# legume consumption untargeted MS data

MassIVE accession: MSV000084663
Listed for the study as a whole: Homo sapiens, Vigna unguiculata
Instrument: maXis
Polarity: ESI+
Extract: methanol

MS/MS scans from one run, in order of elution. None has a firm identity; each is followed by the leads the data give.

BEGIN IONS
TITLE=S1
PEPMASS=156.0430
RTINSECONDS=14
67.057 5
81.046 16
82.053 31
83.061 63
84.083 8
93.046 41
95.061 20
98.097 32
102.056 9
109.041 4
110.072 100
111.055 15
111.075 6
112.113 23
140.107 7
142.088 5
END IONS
Fragments with one fitting formula: 81.046 C4H5N2+.

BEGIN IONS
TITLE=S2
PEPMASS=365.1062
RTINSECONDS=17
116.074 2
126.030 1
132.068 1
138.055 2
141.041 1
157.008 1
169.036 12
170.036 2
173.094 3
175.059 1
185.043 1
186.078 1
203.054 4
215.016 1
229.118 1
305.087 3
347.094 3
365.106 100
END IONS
Best ion formula, uncertain: C12H22NaO11+. (p = 0.71).
Peaks: 141.041: C3H9O6+ | 169.036: C4H9O7+ | 175.059: C5H12NaO5+ | 185.043: C6H10NaO5+ | 203.054: C6H12NaO6+ | 305.087: C10H18NaO9+ (C2H4O2 lost) | 365.106: precursor

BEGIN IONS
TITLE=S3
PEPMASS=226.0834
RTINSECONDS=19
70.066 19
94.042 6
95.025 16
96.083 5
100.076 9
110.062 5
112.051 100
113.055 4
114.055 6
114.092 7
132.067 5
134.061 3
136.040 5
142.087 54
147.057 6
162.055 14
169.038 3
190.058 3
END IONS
Best ion formula, uncertain: C9H12N3O4+. (p = 0.62).
Peaks: 70.066: C4H8N+ | 95.025: C4H3N2O+ | 100.076: C5H10NO+ | 110.062: C6H8NO+ | 112.051: C4H6N3O+ | 114.092: C6H12NO+ | 132.067: C5H10NO3+ (C4H2N2O lost) | 136.040: C7H6NO2+ (C2H6N2O2 lost) | 142.087: C7H12NO2+ (C2N2O2 lost) | 147.057: C8H7N2O+ (CH5NO3 lost)
